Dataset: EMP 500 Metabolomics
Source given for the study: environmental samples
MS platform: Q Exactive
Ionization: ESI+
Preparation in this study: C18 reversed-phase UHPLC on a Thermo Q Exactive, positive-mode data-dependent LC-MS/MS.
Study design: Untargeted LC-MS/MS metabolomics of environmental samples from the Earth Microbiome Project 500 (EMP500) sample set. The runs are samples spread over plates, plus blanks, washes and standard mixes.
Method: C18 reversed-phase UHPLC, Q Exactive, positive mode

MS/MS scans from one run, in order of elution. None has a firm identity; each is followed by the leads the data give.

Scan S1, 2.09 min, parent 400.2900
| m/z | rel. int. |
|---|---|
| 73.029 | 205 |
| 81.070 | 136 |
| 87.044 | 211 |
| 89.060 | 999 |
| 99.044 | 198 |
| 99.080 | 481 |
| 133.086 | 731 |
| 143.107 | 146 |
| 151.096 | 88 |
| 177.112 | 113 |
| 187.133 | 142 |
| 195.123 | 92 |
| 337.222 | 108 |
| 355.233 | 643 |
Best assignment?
Ion C18H42NO8+, likely [M+NH4]+ of C18H38O8; structure open.
Peaks:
  355.233 = C16H35O8+
  337.222 = C16H33O7+
  195.123 = C8H19O5+
  187.133 = C10H19O3+
  177.112 = C8H17O4+
  151.096 = C6H15O4+
  143.107 = C8H15O2+
  99.080 = C6H11O+
  99.044 = C5H7O2+
  89.060 = C4H9O2+
  87.044 = C4H7O2+
  81.070 = C6H9+
  73.029 = C3H5O2+

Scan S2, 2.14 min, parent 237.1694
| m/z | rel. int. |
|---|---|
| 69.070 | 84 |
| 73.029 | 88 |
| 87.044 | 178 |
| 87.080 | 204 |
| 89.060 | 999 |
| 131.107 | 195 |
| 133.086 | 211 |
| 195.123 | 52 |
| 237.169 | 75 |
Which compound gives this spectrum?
Tentatively 2-[2-[2-(2-propoxyethoxy)ethoxy]ethoxy]ethanol, CCCOCCOCCOCCOCCO (C11H24O5, [M+H]+).
Peaks:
  237.169 = C11H25O5+ (precursor)
  195.123 = C8H19O5+
  131.107 = C7H15O2+
  89.060 = C4H9O2+
  87.080 = C5H11O+
  87.044 = C4H7O2+
  73.029 = C3H5O2+
  69.070 = C5H9+
Candidates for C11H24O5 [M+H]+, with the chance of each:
  65% 2-[2-[2-(2-propoxyethoxy)ethoxy]ethoxy]ethanol, CCCOCCOCCOCCOCCO
  35% something else

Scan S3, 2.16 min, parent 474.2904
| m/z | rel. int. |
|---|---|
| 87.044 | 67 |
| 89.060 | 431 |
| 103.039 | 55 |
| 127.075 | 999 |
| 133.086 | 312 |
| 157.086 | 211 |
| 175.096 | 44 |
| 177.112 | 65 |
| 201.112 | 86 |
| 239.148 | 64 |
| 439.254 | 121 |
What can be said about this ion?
Ion C20H44NO11+, likely [M+NH4]+ of C20H40O11; structure open. A better scan would help confirm this.
Peaks:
  439.254 = C20H39O10+
  239.148 = C10H23O6+
  201.112 = C10H17O4+
  177.112 = C8H17O4+
  175.096 = C8H15O4+
  157.086 = C8H13O3+
  127.075 = C7H11O2+
  103.039 = C4H7O3+
  89.060 = C4H9O2+
  87.044 = C4H7O2+
Candidates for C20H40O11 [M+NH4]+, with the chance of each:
  40% COC(=O)CCOCCOCCOCCOCCOCCOCCOCCOCCO
  60% something else

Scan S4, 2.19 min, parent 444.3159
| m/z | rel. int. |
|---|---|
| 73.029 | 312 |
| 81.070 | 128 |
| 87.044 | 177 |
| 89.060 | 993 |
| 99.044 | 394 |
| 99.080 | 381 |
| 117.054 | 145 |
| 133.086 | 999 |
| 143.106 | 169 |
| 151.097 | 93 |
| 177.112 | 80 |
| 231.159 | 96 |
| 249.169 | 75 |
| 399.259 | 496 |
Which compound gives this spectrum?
Ion C20H46NO9+, likely [M+NH4]+ of C20H42O9; structure open. Class: Organooxygen compounds.
Peaks:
  399.259 = C18H39O9+
  231.159 = C12H23O4+
  177.112 = C8H17O4+
  151.097 = C6H15O4+
  143.106 = C8H15O2+
  117.054 = C5H9O3+
  99.080 = C6H11O+
  99.044 = C5H7O2+
  89.060 = C4H9O2+
  87.044 = C4H7O2+
  81.070 = C6H9+
  73.029 = C3H5O2+

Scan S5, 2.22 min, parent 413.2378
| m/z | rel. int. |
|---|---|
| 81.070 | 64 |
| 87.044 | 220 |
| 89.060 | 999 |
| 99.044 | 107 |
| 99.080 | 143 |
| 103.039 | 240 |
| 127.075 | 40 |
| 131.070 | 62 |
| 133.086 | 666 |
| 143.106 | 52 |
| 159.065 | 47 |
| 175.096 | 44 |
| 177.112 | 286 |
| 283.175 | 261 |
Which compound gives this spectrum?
Tentative composition C18H37O10+.
Peaks:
  283.175 = C12H27O7+
  177.112 = C8H17O4+
  175.096 = C8H15O4+
  159.065 = C7H11O4+
  143.106 = C8H15O2+
  131.070 = C6H11O3+
  127.075 = C7H11O2+
  103.039 = C4H7O3+
  99.080 = C6H11O+
  99.044 = C5H7O2+
  89.060 = C4H9O2+
  87.044 = C4H7O2+
  81.070 = C6H9+
Candidates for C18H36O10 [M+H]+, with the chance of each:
  19% OCCOCCOCCOC=COCCOCCOCCOCCOCCO
  81% something else

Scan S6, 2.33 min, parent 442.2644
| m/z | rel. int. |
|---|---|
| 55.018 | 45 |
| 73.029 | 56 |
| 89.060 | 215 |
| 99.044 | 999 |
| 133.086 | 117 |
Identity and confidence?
Ion C19H40NO10+, likely [M+NH4]+ of C19H36O10; structure open. A better scan would help confirm this.
Peaks:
  99.044 = C5H7O2+
  89.060 = C4H9O2+
  73.029 = C3H5O2+
  55.018 = C3H3O+
Candidates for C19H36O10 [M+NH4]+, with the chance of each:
  16% C=CC(=O)OCCOCCOCCOCCOCCOCCOCCOCCO
  84% something else

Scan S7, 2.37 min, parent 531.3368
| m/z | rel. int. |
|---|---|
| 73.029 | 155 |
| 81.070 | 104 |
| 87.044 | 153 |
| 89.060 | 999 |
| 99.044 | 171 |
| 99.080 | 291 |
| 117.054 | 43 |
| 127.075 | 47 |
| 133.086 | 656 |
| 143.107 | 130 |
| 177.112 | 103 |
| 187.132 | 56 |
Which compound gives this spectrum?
Ion C24H51O12+, likely [M+H]+ of C24H50O12; structure open. Class: Organooxygen compounds.
Peaks:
  187.132 = C10H19O3+
  177.112 = C8H17O4+
  143.107 = C8H15O2+
  127.075 = C7H11O2+
  117.054 = C5H9O3+
  99.080 = C6H11O+
  99.044 = C5H7O2+
  89.060 = C4H9O2+
  87.044 = C4H7O2+
  81.070 = C6H9+
  73.029 = C3H5O2+
Candidates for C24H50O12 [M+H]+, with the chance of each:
  12% CCC(COCCOCCOCCO)(COCCOCCOCCO)COCCOCCOCCO
  5% OCCOCCOCCOCCOCCOCCCCC(O)COCCOCCOCCOCCO (in silico)
  83% something else

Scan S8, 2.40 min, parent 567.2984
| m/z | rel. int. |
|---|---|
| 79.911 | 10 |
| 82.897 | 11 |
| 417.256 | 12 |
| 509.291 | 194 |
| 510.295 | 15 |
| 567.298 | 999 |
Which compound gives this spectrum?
Ion C24H48NaO13+, likely [M+Na]+ of C24H48O13; structure open. Another ion of the same compound would help confirm this.
Peaks:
  567.298 = C24H48NaO13+ (precursor)
  509.291 = C22H46NaO11+

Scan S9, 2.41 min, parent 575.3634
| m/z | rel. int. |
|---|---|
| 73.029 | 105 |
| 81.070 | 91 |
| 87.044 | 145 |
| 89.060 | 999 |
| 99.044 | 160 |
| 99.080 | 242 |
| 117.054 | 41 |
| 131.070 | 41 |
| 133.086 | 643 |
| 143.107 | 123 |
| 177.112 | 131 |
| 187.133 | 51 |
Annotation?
Ion C26H55O13+, likely [M+H]+ of C26H54O13; structure open.
Peaks:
  187.133 = C10H19O3+
  177.112 = C8H17O4+
  143.107 = C8H15O2+
  131.070 = C6H11O3+
  117.054 = C5H9O3+
  99.080 = C6H11O+
  99.044 = C5H7O2+
  89.060 = C4H9O2+
  87.044 = C4H7O2+
  81.070 = C6H9+
  73.029 = C3H5O2+
Candidates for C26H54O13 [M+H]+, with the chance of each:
  11% CCC(CO)(COCCOCCOCCOCCOCCO)COCCOCCOCCOCCOCCO (in silico)
  89% something else

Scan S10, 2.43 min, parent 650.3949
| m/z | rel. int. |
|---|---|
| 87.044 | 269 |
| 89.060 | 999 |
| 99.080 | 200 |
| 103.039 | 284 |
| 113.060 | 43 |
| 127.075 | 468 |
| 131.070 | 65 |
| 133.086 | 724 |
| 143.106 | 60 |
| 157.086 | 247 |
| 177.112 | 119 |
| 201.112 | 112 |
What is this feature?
Ion C28H60NO15+, likely [M+NH4]+ of C28H56O15; structure open.
Peaks:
  201.112 = C10H17O4+
  177.112 = C8H17O4+
  157.086 = C8H13O3+
  143.106 = C8H15O2+
  131.070 = C6H11O3+
  127.075 = C7H11O2+
  113.060 = C6H9O2+
  103.039 = C4H7O3+
  99.080 = C6H11O+
  89.060 = C4H9O2+
  87.044 = C4H7O2+

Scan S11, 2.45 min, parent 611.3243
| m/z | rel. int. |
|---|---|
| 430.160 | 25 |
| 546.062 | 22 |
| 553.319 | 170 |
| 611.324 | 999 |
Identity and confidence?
Ion C26H52NaO14+, likely [M+Na]+ of C26H52O14; structure open. Another ion of the same compound would help confirm this.

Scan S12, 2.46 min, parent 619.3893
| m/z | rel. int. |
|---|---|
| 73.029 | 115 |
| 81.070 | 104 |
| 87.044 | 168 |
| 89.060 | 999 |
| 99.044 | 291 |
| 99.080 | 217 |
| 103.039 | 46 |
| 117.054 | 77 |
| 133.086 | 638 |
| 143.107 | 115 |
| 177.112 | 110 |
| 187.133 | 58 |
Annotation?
Tentative composition C28H59O14+.
Peaks:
  187.133 = C10H19O3+
  177.112 = C8H17O4+
  143.107 = C8H15O2+
  117.054 = C5H9O3+
  103.039 = C4H7O3+
  99.080 = C6H11O+
  99.044 = C5H7O2+
  89.060 = C4H9O2+
  87.044 = C4H7O2+
  81.070 = C6H9+
  73.029 = C3H5O2+

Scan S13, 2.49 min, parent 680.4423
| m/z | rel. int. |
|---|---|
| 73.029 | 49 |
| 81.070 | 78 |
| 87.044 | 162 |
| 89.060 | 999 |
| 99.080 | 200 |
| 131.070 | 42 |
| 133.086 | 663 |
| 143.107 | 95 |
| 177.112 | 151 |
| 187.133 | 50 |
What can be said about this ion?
Tentatively OCCOCCOCCOCCOCCOCCOCCCCOCCOCCOCCOCCOCCOCCOCCO or a related isomer (C30H62O15, [M+NH4]+).
Peaks:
  187.133 = C10H19O3+
  177.112 = C8H17O4+
  143.107 = C8H15O2+
  131.070 = C6H11O3+
  99.080 = C6H11O+
  89.060 = C4H9O2+
  87.044 = C4H7O2+
  81.070 = C6H9+
  73.029 = C3H5O2+
Candidates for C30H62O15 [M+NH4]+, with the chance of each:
  30% CCOCCOCCOCCOCCOCCOCCOCCOCCOCCOCCOCCOCCOCCOCCO
  17% OCCOCCOCCOCCOCCOCCOCCCCOCCOCCOCCOCCOCCOCCOCCO
  53% something else

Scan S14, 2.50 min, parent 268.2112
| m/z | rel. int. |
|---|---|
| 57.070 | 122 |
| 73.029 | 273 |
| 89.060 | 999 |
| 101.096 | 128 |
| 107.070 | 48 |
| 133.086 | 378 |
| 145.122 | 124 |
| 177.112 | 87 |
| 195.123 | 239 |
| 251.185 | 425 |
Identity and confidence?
[M+NH4]+ of C12H26O5, probably Tetraethyleneglycol monobutyl ether, CCCCOCCOCCOCCOCCO.
Peaks:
  251.185 = C12H27O5+
  195.123 = C8H19O5+ (piece *OCCOCCOCCOCCO)
  145.122 = C8H17O2+ (piece *CCOCCOCCCC)
  107.070 = C4H11O3+ (piece *OCCOCCO)
  101.096 = C6H13O+ (piece *CCOCCCC)
  89.060 = C4H9O2+ (piece *CCOCCO)
  73.029 = C3H5O2+
  57.070 = C4H9+ (piece *CCCC)
Candidates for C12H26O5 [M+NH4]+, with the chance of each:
  90% Tetraethyleneglycol monobutyl ether, CCCCOCCOCCOCCOCCO
  10% something else

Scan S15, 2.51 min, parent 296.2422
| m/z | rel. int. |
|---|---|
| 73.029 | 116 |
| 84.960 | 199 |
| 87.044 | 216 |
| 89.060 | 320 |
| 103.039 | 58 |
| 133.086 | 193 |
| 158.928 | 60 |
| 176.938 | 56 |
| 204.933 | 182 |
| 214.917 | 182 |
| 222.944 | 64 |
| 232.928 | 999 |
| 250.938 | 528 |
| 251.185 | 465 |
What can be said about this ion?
Likely inorganic or metal-containing ion.

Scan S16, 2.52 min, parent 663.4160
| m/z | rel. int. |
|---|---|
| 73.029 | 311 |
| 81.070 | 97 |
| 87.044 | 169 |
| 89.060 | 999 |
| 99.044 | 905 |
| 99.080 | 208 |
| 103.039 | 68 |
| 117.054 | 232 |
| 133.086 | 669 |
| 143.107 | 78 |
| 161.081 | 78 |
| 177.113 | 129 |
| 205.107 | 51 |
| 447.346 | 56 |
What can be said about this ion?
Ion C32H55N8O7+, likely [M+H]+ of C32H54N8O7; structure open. A better scan would help confirm this.
Peaks:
  205.107 = C9H17O5+
  161.081 = C7H13O4+
  143.107 = C8H15O2+
  117.054 = C5H9O3+
  103.039 = C4H7O3+
  99.080 = C6H11O+
  99.044 = C5H7O2+
  87.044 = C4H7O2+
  81.070 = C6H9+
  73.029 = C3H5O2+

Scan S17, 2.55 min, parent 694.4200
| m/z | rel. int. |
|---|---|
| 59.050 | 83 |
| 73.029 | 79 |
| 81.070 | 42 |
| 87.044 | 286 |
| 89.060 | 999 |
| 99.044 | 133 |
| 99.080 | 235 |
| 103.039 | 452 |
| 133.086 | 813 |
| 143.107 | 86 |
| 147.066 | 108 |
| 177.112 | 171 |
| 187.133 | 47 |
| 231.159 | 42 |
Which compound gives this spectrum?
Ion C30H64NO16+, likely [M+NH4]+ of C30H60O16; structure open.
Peaks:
  231.159 = C12H23O4+
  187.133 = C10H19O3+
  177.112 = C8H17O4+
  147.066 = C6H11O4+
  143.107 = C8H15O2+
  103.039 = C4H7O3+
  99.080 = C6H11O+
  99.044 = C5H7O2+
  89.060 = C4H9O2+
  87.044 = C4H7O2+
  81.070 = C6H9+
  73.029 = C3H5O2+
  59.050 = C3H7O+

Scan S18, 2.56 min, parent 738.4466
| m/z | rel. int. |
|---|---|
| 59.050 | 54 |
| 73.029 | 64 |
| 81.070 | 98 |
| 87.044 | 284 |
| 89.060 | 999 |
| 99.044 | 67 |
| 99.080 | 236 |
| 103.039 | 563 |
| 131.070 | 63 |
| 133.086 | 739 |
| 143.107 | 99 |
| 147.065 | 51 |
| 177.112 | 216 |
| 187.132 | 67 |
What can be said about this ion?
Ion C32H68NO17+, likely [M+NH4]+ of C32H64O17; structure open.
Peaks:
  187.132 = C10H19O3+
  177.112 = C8H17O4+
  147.065 = C6H11O4+
  143.107 = C8H15O2+
  131.070 = C6H11O3+
  103.039 = C4H7O3+
  99.080 = C6H11O+
  99.044 = C5H7O2+
  89.060 = C4H9O2+
  87.044 = C4H7O2+
  81.070 = C6H9+
  73.029 = C3H5O2+
  59.050 = C3H7O+
Candidates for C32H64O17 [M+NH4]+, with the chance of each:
  7% CC(C)(C)OC(=O)COCCOCCOCCOCCOCCOCCOCCOCCOCCOCCOCCOCCOCCOO (in silico)
  4% CC(=O)OCCOCCOCCOCCOCCOCCOCCOCCOCCOCCOCCOCCOCCOCCOCCO
  89% something else

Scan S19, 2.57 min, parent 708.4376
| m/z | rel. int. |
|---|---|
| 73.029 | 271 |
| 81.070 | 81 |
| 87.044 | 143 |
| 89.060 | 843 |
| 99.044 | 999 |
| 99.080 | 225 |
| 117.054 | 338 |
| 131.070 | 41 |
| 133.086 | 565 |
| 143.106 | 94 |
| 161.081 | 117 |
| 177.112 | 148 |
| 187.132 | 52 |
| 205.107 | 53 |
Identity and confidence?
Ion C31H66NO16+, likely [M+NH4]+ of C31H62O16; structure open.
Peaks:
  205.107 = C9H17O5+
  187.132 = C10H19O3+
  177.112 = C8H17O4+
  161.081 = C7H13O4+
  143.106 = C8H15O2+
  131.070 = C6H11O3+
  117.054 = C5H9O3+
  99.080 = C6H11O+
  99.044 = C5H7O2+
  89.060 = C4H9O2+
  87.044 = C4H7O2+
  81.070 = C6H9+
  73.029 = C3H5O2+

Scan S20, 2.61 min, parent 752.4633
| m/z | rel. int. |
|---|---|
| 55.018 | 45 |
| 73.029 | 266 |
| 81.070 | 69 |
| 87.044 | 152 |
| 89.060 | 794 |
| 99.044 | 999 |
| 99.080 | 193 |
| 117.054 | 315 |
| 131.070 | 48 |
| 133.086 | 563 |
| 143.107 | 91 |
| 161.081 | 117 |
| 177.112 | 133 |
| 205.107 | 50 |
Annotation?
Ion C33H70NO17+, likely [M+NH4]+ of C33H66O17; structure open.
Peaks:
  205.107 = C9H17O5+
  177.112 = C8H17O4+
  161.081 = C7H13O4+
  143.107 = C8H15O2+
  131.070 = C6H11O3+
  117.054 = C5H9O3+
  99.080 = C6H11O+
  99.044 = C5H7O2+
  89.060 = C4H9O2+
  87.044 = C4H7O2+
  81.070 = C6H9+
  73.029 = C3H5O2+
  55.018 = C3H3O+

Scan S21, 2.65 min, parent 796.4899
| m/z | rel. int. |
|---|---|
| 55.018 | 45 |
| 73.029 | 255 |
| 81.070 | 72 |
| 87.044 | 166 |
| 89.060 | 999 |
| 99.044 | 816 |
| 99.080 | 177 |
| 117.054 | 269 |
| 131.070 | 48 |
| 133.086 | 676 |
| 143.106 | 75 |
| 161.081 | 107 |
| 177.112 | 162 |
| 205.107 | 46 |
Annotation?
Ion C35H74NO18+, likely [M+NH4]+ of C35H70O18; structure open.
Peaks:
  205.107 = C9H17O5+
  177.112 = C8H17O4+
  161.081 = C7H13O4+
  143.106 = C8H15O2+
  131.070 = C6H11O3+
  117.054 = C5H9O3+
  99.080 = C6H11O+
  99.044 = C5H7O2+
  89.060 = C4H9O2+
  87.044 = C4H7O2+
  81.070 = C6H9+
  73.029 = C3H5O2+
  55.018 = C3H3O+

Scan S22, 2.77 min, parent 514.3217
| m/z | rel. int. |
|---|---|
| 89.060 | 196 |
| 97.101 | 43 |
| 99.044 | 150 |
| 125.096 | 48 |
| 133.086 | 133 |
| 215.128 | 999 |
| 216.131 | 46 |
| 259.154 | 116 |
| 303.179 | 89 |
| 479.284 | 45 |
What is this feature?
Ion C23H48NO11+, likely [M+NH4]+ of C23H44O11; structure open.
Peaks:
  479.284 = C23H43O10+
  259.154 = C13H23O5+
  215.128 = C11H19O4+
  125.096 = C8H13O+
  99.044 = C5H7O2+
  97.101 = C7H13+
  89.060 = C4H9O2+
Candidates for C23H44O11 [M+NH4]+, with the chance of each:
  15% O=C(O)CCCCCCCC(=O)OCCOCCOCCOCCOCCOCCOCCO (in silico)
  7% O=C(CCCCCCCC(=O)OCCOCCOCCOCCO)OCCOCCOCCO (in silico)
  78% something else

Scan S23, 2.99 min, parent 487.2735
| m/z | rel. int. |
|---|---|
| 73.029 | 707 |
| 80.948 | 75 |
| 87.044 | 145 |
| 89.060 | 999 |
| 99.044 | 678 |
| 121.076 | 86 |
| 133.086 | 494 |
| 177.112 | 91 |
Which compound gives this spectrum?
Tentative composition C21H43O12+. Another ion of the same compound would help confirm this.
Peaks:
  177.112 = C8H17O4+
  99.044 = C5H7O2+
  89.060 = C4H9O2+
  87.044 = C4H7O2+
  73.029 = C3H5O2+

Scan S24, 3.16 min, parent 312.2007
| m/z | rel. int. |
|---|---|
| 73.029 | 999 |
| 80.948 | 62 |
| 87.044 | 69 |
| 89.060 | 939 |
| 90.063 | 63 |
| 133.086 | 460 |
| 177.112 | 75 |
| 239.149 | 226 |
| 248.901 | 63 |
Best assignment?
Tentative composition C13H30NO7+. The call may need more than this one scan.
Peaks:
  239.149 = C10H23O6+
  177.112 = C8H17O4+
  89.060 = C4H9O2+
  87.044 = C4H7O2+
  73.029 = C3H5O2+
Candidates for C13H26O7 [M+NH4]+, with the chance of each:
  10% CCOC(=O)CCOCCOCCOCCOCCO
  9% CC(=O)COCCOCCOCCOCCOCCO
  7% CCC(=O)OCCOCCOCCOCCOCCO (in silico)
  5% OCCOCCOCCOCCOCCOCC1CO1
  69% something else

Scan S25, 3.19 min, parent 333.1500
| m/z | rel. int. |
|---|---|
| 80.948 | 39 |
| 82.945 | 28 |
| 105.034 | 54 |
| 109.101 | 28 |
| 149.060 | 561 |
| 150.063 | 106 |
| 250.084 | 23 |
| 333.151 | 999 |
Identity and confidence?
Tentatively O=COCCOCCOCCOCCOCCOCCO (C13H26O8, [M+Na]+). Class: Carboxylic acids and derivatives. Another ion of the same compound would help confirm this.
Peaks:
  333.151 = C13H26NaO8+ (precursor)
  149.060 = C9H9O2+
  109.101 = C8H13+
  105.034 = C7H5O+

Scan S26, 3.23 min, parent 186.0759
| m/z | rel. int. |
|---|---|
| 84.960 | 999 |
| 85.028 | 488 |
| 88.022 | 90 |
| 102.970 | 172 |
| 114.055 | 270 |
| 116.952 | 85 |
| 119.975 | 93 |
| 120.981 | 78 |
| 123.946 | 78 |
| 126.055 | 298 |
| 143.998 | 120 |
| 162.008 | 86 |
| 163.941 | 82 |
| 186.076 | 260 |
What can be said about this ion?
Tentative composition C8H12NO4+. Another ion of the same compound would help confirm this.

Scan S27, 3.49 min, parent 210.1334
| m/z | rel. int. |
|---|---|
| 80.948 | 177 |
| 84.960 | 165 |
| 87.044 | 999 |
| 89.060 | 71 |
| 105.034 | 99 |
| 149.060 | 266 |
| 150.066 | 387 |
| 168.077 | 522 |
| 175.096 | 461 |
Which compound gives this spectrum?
Ion C8H20NO5+, likely [M+NH4]+ of C8H16O5; structure open. Some main peaks are unassigned, so the spectrum may be mixed.

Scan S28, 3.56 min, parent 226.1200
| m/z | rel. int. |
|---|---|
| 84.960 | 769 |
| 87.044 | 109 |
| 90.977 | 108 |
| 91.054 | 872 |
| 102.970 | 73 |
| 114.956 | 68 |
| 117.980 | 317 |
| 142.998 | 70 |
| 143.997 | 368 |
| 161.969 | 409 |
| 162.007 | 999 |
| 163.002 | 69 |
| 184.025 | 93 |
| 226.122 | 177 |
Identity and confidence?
Fragments with one fitting formula: 91.054 C7H7+, 87.044 C4H7O2+. No confident formula. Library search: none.

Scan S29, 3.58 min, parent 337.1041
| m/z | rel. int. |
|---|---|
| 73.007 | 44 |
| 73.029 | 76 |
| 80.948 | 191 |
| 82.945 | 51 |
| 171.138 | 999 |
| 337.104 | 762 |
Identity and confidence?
Fragments with one fitting formula: 73.029 C3H5O2+. Ranked ion formulas (unconfirmed): C13H22O8P+, score 0.37. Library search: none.
